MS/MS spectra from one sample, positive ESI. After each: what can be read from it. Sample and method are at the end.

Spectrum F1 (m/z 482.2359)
• 95.0851: 240 <C7H11+>
• 109.0644: 320 <C7H9O+>
• 123.0797: 243 <C8H11O+>
• 133.1008: 240 <C10H13+>
• 135.0796: 330 <C9H11O+>
• 163.0749: 331 <C10H11O2+>
• 167.0697: 261 <C9H11O3+>
• 173.0959: 315 <C12H13O+>
• 177.0900: 277 <C11H13O2+>
• 189.0900: 232 <C12H13O2+>
• 281.1531: 236
• 299.1622: 256 <C19H23O3+>
• 337.1768: 244
• 341.1743: 285 <C21H25O4+>
• 369.1686: 267 <C22H25O5+>
• 373.1637: 231 <C21H25O6+>
• 387.1410: 290 <C21H23O7+ loss of C3H13NO2>
• 387.1791: 227 <C22H27O6+ loss of C2H9NO3>
• 401.1559: 365
• 401.1999: 569
• 411.1773: 305 <C24H27O6+ loss of H9NO3>
• 419.1623: 425
• 429.1480: 280
• 429.1935: 399
• 447.1537: 370
• 447.2080: 999
• 465.1660: 291
• 465.2142: 315
Interpretation: Likely formula C24H32O9 ([M+NH4]+, ion C24H36NO9+). tR 6.3 min.

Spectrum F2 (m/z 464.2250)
• 95.0854: 176 <C7H11+>
• 107.0853: 121 <C8H11+>
• 123.0798: 122 <C8H11O+>
• 133.1007: 120 <C10H13+>
• 135.0800: 243 <C9H11O+>
• 161.0951: 240 <C11H13O+>
• 173.0954: 251 <C12H13O+>
• 177.0894: 123 <C11H13O2+>
• 198.1266: 208 <C14H16N+>
• 237.1265: 118 <C17H17O+>
• 267.1369: 206 <C18H19O2+>
• 327.1573: 121 <C20H23O4+>
• 335.1140: 215
• 337.1757: 128
• 350.1371: 999 <C21H20NO4+>
• 355.1522: 234 <C21H23O5+>
• 365.1730: 326 <C23H25O4+ loss of CH9NO4>
• 369.1682: 315 <C22H25O5+ loss of C2H9NO3>
• 383.1458: 187
• 383.1846: 323 <C23H27O5+ loss of CH7NO3>
• 393.1673: 119 <C24H25O5+ loss of H9NO3>
• 401.1519: 139
• 401.2007: 345
• 411.1771: 356 <C24H27O6+ loss of 2 H2O + NH3>
• 411.2224: 118 <C21H33NO7+•>
• 429.1915: 804
• 447.1552: 302
• 447.2088: 562
Interpretation: Best ion formula, uncertain: C24H34NO8+. tR 6.3 min.

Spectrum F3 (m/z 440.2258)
• 109.0644: 267 <C7H9O+>
• 133.1005: 262 <C10H13+>
• 187.1108: 257 <C13H15O+>
• 215.1065: 275 <C14H15O2+>
• 229.1207: 286 <C15H17O2+>
• 271.1313: 345
• 285.1474: 257
• 299.1261: 330
• 299.1622: 282 <C19H23O3+>
• 313.1780: 316 <C20H25O3+>
• 317.1372: 390
• 327.1566: 359 <C20H23O4+>
• 341.1738: 380 <C21H25O4+ loss of CH9NO4>
• 345.1319: 294 <C19H21O6+ loss of C3H13NO2>
• 345.1680: 346 <C20H25O5+ loss of C2H9NO3>
• 359.1464: 372 <C20H23O6+ loss of C2H11NO2>
• 359.1843: 583 <C21H27O5+ loss of CH7NO3>
• 363.1416: 326 <C19H23O7+ loss of C3H11NO>
• 369.1682: 269 <C22H25O5+ loss of H9NO3>
• 377.1542: 547
• 377.1952: 312 <C21H29O6+ loss of CH5NO2>
• 387.1397: 310
• 387.1789: 604 <C22H27O6+ loss of 2 H2O + NH3>
• 391.1742: 319 <C21H27O7+ loss of CH7NO>
• 405.1429: 999
• 405.1963: 996
• 423.1549: 594
• 423.2034: 322
Interpretation: Likely formula C22H30O8 ([M+NH4]+, ion C22H34NO8+). tR 6.4 min.

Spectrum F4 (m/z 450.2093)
• 107.0850: 310 <C8H11+>
• 109.1009: 206 <C8H13+>
• 123.0799: 333 <C8H11O+>
• 133.1004: 130 <C10H13+>
• 135.0796: 258 <C9H11O+>
• 139.0745: 201 <C8H11O2+>
• 171.1158: 135 <C13H15+>
• 211.1107: 137 <C15H15O+>
• 295.1309: 200
• 309.1462: 251 <C20H21O3+>
• 323.1623: 227 <C21H23O3+>
• 327.1210: 136
• 327.1564: 237
• 341.1739: 214 <C21H25O4+>
• 351.1569: 202 <C22H23O4+ loss of CH9NO4>
• 355.1522: 322 <C21H23O5+ loss of C2H9NO3>
• 369.1663: 439
• 369.2057: 357
• 373.1624: 313 <C21H25O6+ loss of C2H7NO2>
• 387.1396: 216
• 387.1776: 467 <C22H27O6+ loss of CH5NO2>
• 397.1573: 467
• 397.2053: 492
• 415.1255: 138
• 415.1681: 999
• 415.2132: 471
• 433.1814: 590
• 433.2296: 162
Interpretation: Best ion formula, uncertain: C23H32NO8+. tR 6.5 min.
Possible structures for C23H28O8 [M+NH4]+ (probability): CC1(C)OC(=O)C=CC2(C)C1CC(=O)C1(C)C2CCC2(C)C(C(=O)O)OC(=O)C3OC321 22%; something else 78%

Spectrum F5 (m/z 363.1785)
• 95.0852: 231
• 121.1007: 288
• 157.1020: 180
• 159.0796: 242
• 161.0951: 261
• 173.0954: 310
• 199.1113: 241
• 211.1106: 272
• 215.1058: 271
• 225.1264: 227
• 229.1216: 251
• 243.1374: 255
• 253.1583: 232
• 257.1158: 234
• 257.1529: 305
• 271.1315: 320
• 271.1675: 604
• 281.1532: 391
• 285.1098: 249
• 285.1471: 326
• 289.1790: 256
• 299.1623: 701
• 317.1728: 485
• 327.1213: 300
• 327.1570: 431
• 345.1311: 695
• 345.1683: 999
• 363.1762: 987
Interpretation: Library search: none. Formula: undetermined. Neutral losses: H2O to 345.1683, 2 H2O to 327.1570, CH2O2 to 317.1728, CH2O2 + H2O to 299.1623. By mass alone: 121.1007 C9H13+, 95.0852 C7H11+. tR 6.5 min.

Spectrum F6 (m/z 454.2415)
• 107.0849: 230 <C8H11+>
• 119.0851: 247 <C9H11+>
• 135.0799: 248 <C9H11O+>
• 173.0952: 236 <C12H13O+>
• 177.0901: 244 <C11H13O2+>
• 215.1059: 292 <C14H15O2+>
• 269.1515: 238
• 285.1475: 290
• 299.1621: 274
• 313.1411: 324
• 341.1366: 258 <C20H21O5+>
• 341.1731: 340 <C21H25O4+>
• 345.1683: 269 <C20H25O5+>
• 352.1179: 420
• 355.1520: 256 <C21H23O5+ loss of C2H13NO3>
• 355.1896: 320 <C22H27O4+ loss of CH9NO4>
• 359.1485: 334 <C20H23O6+ loss of C3H13NO2>
• 359.1847: 238 <C21H27O5+ loss of C2H9NO3>
• 373.1619: 431 <C21H25O6+ loss of C2H11NO2>
• 373.2022: 359
• 377.1569: 260 <C20H25O7+ loss of C3H11NO>
• 383.1826: 240 <C23H27O5+ loss of H9NO3>
• 391.1710: 392
• 401.1558: 338
• 401.1984: 698
• 419.1625: 999
• 419.2094: 367
• 437.1750: 513
Interpretation: Likely formula C23H32O8 ([M+NH4]+, ion C23H36NO8+). tR 6.5 min.

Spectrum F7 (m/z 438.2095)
• 119.0852: 185 <C9H11+>
• 135.0797: 188 <C9H11O+>
• 161.0961: 146 <C11H13O+>
• 199.1110: 160 <C14H15O+>
• 269.1527: 178 <C18H21O2+>
• 283.1320: 166
• 297.1472: 168 <C19H21O3+>
• 297.1834: 151 <C20H25O2+>
• 301.1411: 145 <C18H21O4+>
• 311.1623: 185 <C20H23O3+>
• 315.1575: 204 <C19H23O4+>
• 325.1414: 161 <C20H21O4+>
• 329.1354: 181
• 329.1731: 163 <C20H25O4+>
• 339.1568: 274 <C21H23O4+ loss of CH9NO4>
• 339.1948: 156
• 343.1526: 210 <C20H23O5+ loss of C2H9NO3>
• 357.1681: 532 <C21H25O5+ loss of CH7NO3>
• 357.2058: 224
• 361.1630: 213 <C20H25O6+ loss of C2H7NO2>
• 367.1895: 163
• 375.1767: 391
• 385.1591: 433
• 385.2054: 328
• 403.1707: 999
• 403.2120: 357
• 421.1856: 597
• 438.2159: 156
Interpretation: Likely formula C22H28O8 ([M+NH4]+, ion C22H32NO8+). tR 6.5 min.

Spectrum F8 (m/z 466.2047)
• 107.0853: 267 <C8H11+>
• 109.0642: 333 <C7H9O+>
• 119.0853: 323 <C9H11+>
• 123.0798: 226 <C8H11O+>
• 135.0799: 312 <C9H11O+>
• 163.0746: 260 <C10H11O2+>
• 175.1110: 226 <C12H15O+>
• 215.1064: 278 <C14H15O2+>
• 297.1464: 219 <C19H21O3+>
• 311.1624: 234 <C20H23O3+>
• 325.1424: 244 <C20H21O4+>
• 339.1587: 218 <C21H23O4+>
• 353.1745: 254 <C22H25O4+>
• 357.1679: 316 <C21H25O5+>
• 367.1891: 308
• 371.1471: 254 <C21H23O6+ loss of C2H9NO3>
• 385.1611: 310
• 385.2017: 419
• 389.1585: 218 <C21H25O7+ loss of C2H7NO2>
• 399.1408: 239 <C22H23O7+ loss of CH9NO2>
• 403.1734: 333 <C22H27O7+ loss of CH5NO2>
• 403.2117: 283
• 413.1529: 246
• 413.1961: 501
• 431.1613: 406
• 431.2124: 999
• 449.1649: 391
• 449.2179: 445
Interpretation: Likely formula C23H28O9 ([M+NH4]+, ion C23H32NO9+). A better scan would help confirm this. tR 6.6 min.

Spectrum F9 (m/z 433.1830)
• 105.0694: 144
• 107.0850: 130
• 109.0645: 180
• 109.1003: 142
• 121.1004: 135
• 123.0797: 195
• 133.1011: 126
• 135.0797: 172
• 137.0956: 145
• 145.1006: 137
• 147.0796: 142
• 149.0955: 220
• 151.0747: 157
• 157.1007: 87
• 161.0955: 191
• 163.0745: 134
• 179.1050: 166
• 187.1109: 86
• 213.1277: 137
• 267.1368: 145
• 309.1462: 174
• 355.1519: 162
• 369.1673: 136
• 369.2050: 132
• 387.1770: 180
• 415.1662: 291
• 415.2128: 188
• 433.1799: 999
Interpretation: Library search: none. Formula: undetermined. Neutral losses: CH2O2 to 387.1770, CH2O2 + H2O to 369.1673. By mass alone: 157.1007 C12H13+, 149.0955 C10H13O+, 145.1006 C11H13+, 137.0956 C9H13O+, 135.0797 C9H11O+, 133.1011 C10H13+, 123.0797 C8H11O+, 121.1004 C9H13+, 109.1003 C8H13+, 109.0645 C7H9O+, 107.0850 C8H11+, 105.0694 C8H9+. tR 6.7 min.

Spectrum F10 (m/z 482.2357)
• 107.0852: 230 <C8H11+>
• 109.0644: 221 <C7H9O+>
• 111.0435: 194 <C6H7O2+>
• 119.0851: 199 <C9H11+>
• 121.1008: 192 <C9H13+>
• 123.0798: 186 <C8H11O+>
• 133.1005: 185 <C10H13+>
• 135.0796: 214 <C9H11O+>
• 137.0595: 185 <C8H9O2+>
• 159.0798: 205 <C11H11O+>
• 163.0748: 189 <C10H11O2+>
• 163.1110: 181 <C11H15O+>
• 189.1266: 191 <C13H17O+>
• 201.1255: 189
• 217.1214: 183 <C14H17O2+>
• 297.1467: 192
• 313.1414: 202
• 359.1839: 223 <C21H27O5+>
• 373.1633: 197 <C21H25O6+>
• 383.1832: 257 <C23H27O5+ loss of CH9NO4>
• 387.1404: 237
• 401.1555: 199
• 401.1973: 304
• 429.1857: 395
• 429.2317: 177
• 447.1998: 999 <C24H31O8+ loss of H2O + NH3>
• 465.1634: 175
• 465.2133: 216
Interpretation: Likely formula C24H32O9 ([M+NH4]+, ion C24H36NO9+). A better scan would help confirm this. tR 6.7 min.

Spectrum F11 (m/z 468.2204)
• 93.0695: 245 <C7H9+>
• 95.0853: 268 <C7H11+>
• 107.0847: 242 <C8H11+>
• 109.0642: 251 <C7H9O+>
• 117.0540: 596 <C5H9O3+>
• 119.0849: 263 <C9H11+>
• 123.0794: 282 <C8H11O+>
• 133.1006: 249 <C10H13+>
• 135.0797: 248 <C9H11O+>
• 149.0952: 303 <C10H13O+>
• 151.0749: 252 <C9H11O2+>
• 187.1113: 259 <C13H15O+>
• 191.1051: 277 <C12H15O2+>
• 215.1064: 300 <C14H15O2+>
• 341.1723: 262 <C21H25O4+>
• 345.1683: 279 <C20H25O5+>
• 355.1526: 285 <C21H23O5+>
• 369.1687: 308 <C22H25O5+ loss of CH9NO4>
• 369.2057: 246
• 373.1623: 264 <C21H25O6+ loss of C2H9NO3>
• 387.1777: 573 <C22H27O6+ loss of CH7NO3>
• 397.2007: 248
• 405.1897: 468 <C22H29O7+ loss of CH5NO2>
• 415.1653: 718
• 415.2116: 401
• 433.1754: 999
• 433.2246: 589
• 451.1997: 466
Interpretation: Likely formula C23H30O9 ([M+NH4]+, ion C23H34NO9+). tR 6.7 min.

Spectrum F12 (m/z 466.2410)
• 119.0850: 261 <C9H11+>
• 121.1007: 182 <C9H13+>
• 123.0798: 191 <C8H11O+>
• 149.0957: 199 <C10H13O+>
• 151.0748: 196 <C9H11O2+>
• 161.0959: 194 <C11H13O+>
• 163.0746: 208 <C10H11O2+>
• 173.0960: 191 <C12H13O+>
• 187.1107: 212 <C13H15O+>
• 203.1425: 283 <C14H19O+>
• 241.1214: 183 <C16H17O2+>
• 269.1523: 205 <C18H21O2+>
• 285.1476: 184 <C18H21O3+>
• 297.1468: 295
• 315.1572: 260 <C19H23O4+>
• 325.1416: 341
• 325.1786: 232 <C21H25O3+>
• 385.1609: 307
• 385.2011: 510
• 389.1556: 198
• 395.1834: 261 <C24H27O5+ loss of H9NO3>
• 403.1728: 263 <C22H27O7+ loss of C2H9NO>
• 403.2111: 216 <C23H31O6+ loss of CH5NO2>
• 413.1951: 659 <C24H29O6+ loss of 2 H2O + NH3>
• 431.1606: 328
• 431.2110: 999
• 449.1735: 287
• 449.2180: 355
Interpretation: Likely formula C24H32O8 ([M+NH4]+, ion C24H36NO8+). A better scan would help confirm this. tR 6.7 min.

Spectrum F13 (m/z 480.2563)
• 104.1066: 346
• 107.0849: 219 <C8H11+>
• 109.0643: 200 <C7H9O+>
• 123.0801: 222 <C8H11O+>
• 133.1007: 224 <C10H13+>
• 135.0797: 218 <C9H11O+>
• 139.0747: 190 <C8H11O2+>
• 175.0747: 240 <C11H11O2+>
• 175.1117: 231 <C12H15O+>
• 239.1417: 211 <C17H19O+>
• 271.1314: 220 <C17H19O3+>
• 279.1368: 193
• 297.1468: 241
• 325.1776: 195
• 339.1577: 235
• 353.1728: 329 <C22H25O4+>
• 357.1687: 216
• 381.2046: 234 <C24H29O4+ loss of CH9NO4>
• 399.1782: 264 <C23H27O6+ loss of C2H11NO2>
• 399.2191: 187
• 409.2002: 208 <C25H29O5+ loss of H9NO3>
• 417.1889: 278 <C23H29O7+ loss of C2H9NO>
• 427.1683: 307
• 427.2104: 432 <C25H31O6+ loss of 2 H2O + NH3>
• 445.1791: 999
• 448.2878: 348
• 463.1822: 202
• 463.2383: 215
Interpretation: The ion is C25H38NO8+. A better scan would help confirm this. tR 6.7 min.

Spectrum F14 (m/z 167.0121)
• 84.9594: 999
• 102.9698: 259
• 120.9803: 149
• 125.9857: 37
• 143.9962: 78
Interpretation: Likely inorganic or metal-containing ion. tR 6.7 min.

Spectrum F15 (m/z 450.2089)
• 95.0850: 181 <C7H11+>
• 107.0850: 181 <C8H11+>
• 119.0851: 372 <C9H11+>
• 123.0800: 178 <C8H11O+>
• 133.1006: 375 <C10H13+>
• 135.0797: 389 <C9H11O+>
• 157.1006: 320 <C12H13+>
• 161.0952: 181 <C11H13O+>
• 177.0906: 186 <C11H13O2+>
• 285.1459: 307
• 309.1819: 165
• 313.1421: 304 <C19H21O4+>
• 323.1631: 279 <C21H23O3+>
• 327.1567: 294 <C20H23O4+>
• 341.1729: 264 <C21H25O4+>
• 351.1586: 221 <C22H23O4+ loss of CH9NO4>
• 351.1947: 380
• 355.1512: 339 <C21H23O5+ loss of C2H9NO3>
• 355.1890: 265 <C22H27O4+ loss of CH5NO4>
• 369.1670: 391 <C22H25O5+ loss of CH7NO3>
• 369.2047: 475
• 373.1631: 420 <C21H25O6+ loss of C2H7NO2>
• 387.1783: 856 <C22H27O6+ loss of CH5NO2>
• 397.2004: 466
• 415.1637: 931
• 415.2201: 999
• 433.1744: 748
• 433.2228: 634
Interpretation: Best ion formula, uncertain: C23H32NO8+. tR 6.9 min.
Possible structures for C23H28O8 [M+NH4]+ (probability): CC1(C)OC(=O)C=CC2(C)C1CC(=O)C1(C)C2CCC2(C)C(C(=O)O)OC(=O)C3OC321 23%; something else 77%

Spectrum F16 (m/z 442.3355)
• 101.0595: 57 <C5H9O2+>
• 101.0959: 39
• 109.0647: 31
• 115.0750: 83 <C6H11O2+>
• 117.0905: 999 <C6H13O2+>
• 175.1322: 382 <C9H19O3+>
• 233.1741: 113 <C12H25O4+>
• 251.1846: 54 <C12H27O5+>
• 291.2155: 32
• 343.1898: 30
• 361.1612: 31
• 379.1721: 34
• 389.1942: 44
• 407.1626: 65
• 407.2084: 41
• 425.1766: 32
• 425.3084: 140 <C21H45O8+ loss of NH3>
Interpretation: Likely PPG (7), CC(O)COC(C)COC(C)COC(C)COC(C)COC(C)COC(C)CO (C21H44O8, [M+NH4]+). Likely class: Organooxygen compounds. tR 6.9 min.
Possible structures for C21H44O8 [M+NH4]+ (probability): PPG (7), CC(O)COC(C)COC(C)COC(C)COC(C)COC(C)COC(C)CO 73%; CC(O)COCC(C)OCC(C)OCC(C)OCC(C)OCC(C)OCC(C)O 4%; something else 23%

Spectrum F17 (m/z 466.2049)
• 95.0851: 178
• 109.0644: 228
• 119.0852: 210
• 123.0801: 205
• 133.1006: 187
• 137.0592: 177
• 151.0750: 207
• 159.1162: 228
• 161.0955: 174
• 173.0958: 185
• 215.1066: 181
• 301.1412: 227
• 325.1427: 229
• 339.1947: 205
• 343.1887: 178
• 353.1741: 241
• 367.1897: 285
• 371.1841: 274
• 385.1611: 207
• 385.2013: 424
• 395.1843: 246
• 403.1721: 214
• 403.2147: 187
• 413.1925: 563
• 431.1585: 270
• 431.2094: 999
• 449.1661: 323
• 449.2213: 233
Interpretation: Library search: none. Formula: undetermined. By mass alone: 159.1162 C12H15+, 151.0750 C9H11O2+, 137.0592 C8H9O2+, 133.1006 C10H13+, 123.0801 C8H11O+, 119.0852 C9H11+, 109.0644 C7H9O+, 95.0851 C7H11+. tR 7.0 min.

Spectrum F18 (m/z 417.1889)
• 93.0696: 69 <C7H9+>
• 95.0852: 168 <C7H11+>
• 105.0695: 71 <C8H9+>
• 107.0850: 155 <C8H11+>
• 109.0647: 121 <C7H9O+>
• 119.0855: 129 <C9H11+>
• 121.0642: 71 <C8H9O+>
• 121.1007: 140 <C9H13+>
• 123.0799: 208 <C8H11O+>
• 133.1004: 73 <C10H13+>
• 135.0796: 154 <C9H11O+>
• 145.1006: 128 <C11H13+>
• 149.0957: 77 <C10H13O+>
• 159.1161: 76 <C12H15+>
• 161.0955: 144 <C11H13O+>
• 175.1107: 77 <C12H15O+>
• 187.1115: 124 <C13H15O+>
• 307.1665: 72
• 311.1627: 68 <C20H23O3+>
• 325.1781: 68 <C21H25O3+ loss of C2H4O4>
• 353.1725: 122 <C22H25O4+ loss of CH2O2 + H2O>
• 353.2098: 107
• 371.1831: 205 <C22H27O5+ loss of CH2O2>
• 381.1659: 71
• 381.2049: 77
• 399.1725: 243
• 399.2165: 212
• 417.1892: 999 <C23H29O7+ precursor>
Interpretation: Best ion formula, uncertain: C23H29O7+. tR 7.0 min.

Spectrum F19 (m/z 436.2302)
• 107.0852: 304 <C8H11+>
• 109.0649: 196 <C7H9O+>
• 119.0849: 236 <C9H11+>
• 123.0797: 207 <C8H11O+>
• 135.0797: 253 <C9H11O+>
• 147.0797: 147 <C10H11O+>
• 149.0956: 224 <C10H13O+>
• 215.1061: 234 <C14H15O2+>
• 267.1371: 240
• 285.1478: 140 <C18H21O3+>
• 299.1594: 158
• 313.1416: 236
• 313.1785: 299 <C20H25O3+>
• 327.1565: 141
• 341.1740: 244 <C21H25O4+ loss of C2H9NO3>
• 355.1516: 246 <C21H23O5+ loss of C2H11NO2>
• 355.1895: 463 <C22H27O4+ loss of CH7NO3>
• 359.1479: 270 <C20H23O6+ loss of C3H11NO>
• 359.1850: 184 <C21H27O5+ loss of C2H7NO2>
• 373.1623: 331 <C21H25O6+ loss of C2H9NO>
• 373.2019: 418
• 383.1431: 142
• 383.1854: 504
• 387.1788: 142 <C22H27O6+ loss of CH7NO>
• 401.1556: 464
• 401.1978: 999
• 419.1648: 390
• 419.2128: 506
Interpretation: Likely formula C23H30O7 ([M+NH4]+, ion C23H34NO7+). tR 7.0 min.

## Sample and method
Source given for the study: environmental samples
Acquired on: Q Exactive
Study design: Non-targeted LC-MS/MS of dissolved organic matter extracted from Amazon rain-forest soil water. Samples appear to be taken at several sites, replicate plots and depths or times, alongside blanks and QC runs.
This injection: setting: Amazon rain-forest soil; extract: solid phase extraction (PPL), methanol; material: soil dissolved organic matter; method: C18 reverse phase, positive mode, Q Exactive
Data set: Soil DOM
